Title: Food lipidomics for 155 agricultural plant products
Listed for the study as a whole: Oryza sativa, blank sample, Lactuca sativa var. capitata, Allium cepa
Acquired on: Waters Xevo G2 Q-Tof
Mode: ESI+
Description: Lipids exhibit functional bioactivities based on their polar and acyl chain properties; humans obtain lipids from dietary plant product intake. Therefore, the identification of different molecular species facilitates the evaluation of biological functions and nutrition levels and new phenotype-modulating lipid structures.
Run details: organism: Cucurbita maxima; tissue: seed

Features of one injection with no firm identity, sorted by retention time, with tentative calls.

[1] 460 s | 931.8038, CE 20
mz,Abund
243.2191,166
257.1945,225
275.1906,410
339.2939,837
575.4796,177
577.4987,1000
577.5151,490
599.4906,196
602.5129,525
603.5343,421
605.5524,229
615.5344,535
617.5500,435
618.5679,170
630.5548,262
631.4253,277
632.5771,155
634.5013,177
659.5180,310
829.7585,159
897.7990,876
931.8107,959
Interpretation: Best ion formula, uncertain: C57H107N2O7+. This ion alone may not settle the call. (p = 0.82).
Peaks:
  m/z 931.8107 C57H107N2O7+ precursor
  m/z 634.5013 C38H68NO6+
  m/z 632.5771 C41H76O4+•
  m/z 618.5679 C36H76NO6+
  m/z 605.5524 C39H73O4+
  m/z 602.5129 C38H68NO4+
  m/z 599.4906 C35H67O7+
  m/z 575.4796 C35H63N2O4+
  m/z 339.2939 C24H37N+•

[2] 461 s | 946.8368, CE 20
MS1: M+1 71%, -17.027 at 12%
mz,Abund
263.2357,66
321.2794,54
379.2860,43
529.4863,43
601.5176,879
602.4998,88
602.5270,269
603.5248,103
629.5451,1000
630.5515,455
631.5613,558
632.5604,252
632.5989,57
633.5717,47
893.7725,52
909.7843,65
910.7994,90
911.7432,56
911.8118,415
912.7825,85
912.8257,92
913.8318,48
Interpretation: Best ion formula, uncertain: C59H112NO7+. Class: Glycerolipids. (p = 0.74).
Peaks:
  m/z 911.8118 C59H107O6+ loss of H2O + NH3
  m/z 632.5989 C41H78NO3+
  m/z 632.5604 C40H74NO4+
  m/z 631.5613 C41H75O4+
  m/z 603.5248 C38H69NO4+•
  m/z 602.5270 C39H70O4+•
  m/z 602.4998 C34H68NO7+
  m/z 601.5176 C39H69O4+
  m/z 379.2860 C23H39O4+
  m/z 321.2794 C21H37O2+
  m/z 263.2357 C18H31O+

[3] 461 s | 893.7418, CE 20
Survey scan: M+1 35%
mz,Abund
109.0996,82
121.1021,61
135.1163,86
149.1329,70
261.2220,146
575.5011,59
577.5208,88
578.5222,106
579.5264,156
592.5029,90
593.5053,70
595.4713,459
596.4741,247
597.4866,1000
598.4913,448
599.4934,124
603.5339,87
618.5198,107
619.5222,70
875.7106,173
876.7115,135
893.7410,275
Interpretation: Best ion formula, uncertain: C57H98NO6+.

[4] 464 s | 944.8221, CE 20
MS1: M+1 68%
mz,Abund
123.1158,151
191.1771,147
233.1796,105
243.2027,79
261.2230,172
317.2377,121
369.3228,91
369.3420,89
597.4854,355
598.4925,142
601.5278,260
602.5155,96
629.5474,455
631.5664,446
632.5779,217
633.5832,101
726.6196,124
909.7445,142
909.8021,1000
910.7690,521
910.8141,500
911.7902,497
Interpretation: Best ion formula, uncertain: C59H110NO7+. This scan alone may not settle the call.

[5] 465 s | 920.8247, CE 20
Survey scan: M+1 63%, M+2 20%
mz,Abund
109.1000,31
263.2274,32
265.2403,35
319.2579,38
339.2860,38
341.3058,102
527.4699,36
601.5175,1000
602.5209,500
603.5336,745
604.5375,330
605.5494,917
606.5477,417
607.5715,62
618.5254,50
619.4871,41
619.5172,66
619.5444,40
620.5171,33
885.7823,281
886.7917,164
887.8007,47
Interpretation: The ion is C57H110NO7+. Class: Glycerolipids. (p = 0.99).
Peaks:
  m/z 886.7917 C56H104NO6+ loss of CH6O
  m/z 606.5477 C38H72NO4+
  m/z 605.5494 C39H73O4+
  m/z 603.5336 C39H71O4+
  m/z 341.3058 C21H41O3+

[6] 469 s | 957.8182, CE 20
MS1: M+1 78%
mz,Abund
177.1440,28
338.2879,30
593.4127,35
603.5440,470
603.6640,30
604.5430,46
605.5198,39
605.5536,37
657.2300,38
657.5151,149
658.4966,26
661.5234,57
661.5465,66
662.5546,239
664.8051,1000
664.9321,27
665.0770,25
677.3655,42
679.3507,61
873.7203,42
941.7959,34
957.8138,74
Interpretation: Best ion formula, uncertain: C59H109N2O7+. This ion alone may not settle the call.

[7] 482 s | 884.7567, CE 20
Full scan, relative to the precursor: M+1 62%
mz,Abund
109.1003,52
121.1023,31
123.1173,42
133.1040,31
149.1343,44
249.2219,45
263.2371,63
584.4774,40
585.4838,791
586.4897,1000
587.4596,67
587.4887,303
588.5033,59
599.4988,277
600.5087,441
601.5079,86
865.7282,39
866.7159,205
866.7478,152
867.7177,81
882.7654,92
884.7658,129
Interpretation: The ion is C56H100NO6+. What was isolated is the M+2 isotope of that ion.

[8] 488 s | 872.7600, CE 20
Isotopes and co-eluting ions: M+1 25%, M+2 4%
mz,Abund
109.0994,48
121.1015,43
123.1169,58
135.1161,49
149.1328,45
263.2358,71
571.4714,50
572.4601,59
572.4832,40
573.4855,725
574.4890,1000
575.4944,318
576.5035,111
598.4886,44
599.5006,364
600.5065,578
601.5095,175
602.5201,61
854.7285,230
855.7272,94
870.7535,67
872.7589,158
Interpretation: The ion is C55H100NO6+. What was isolated is the M+2 isotope of that ion.
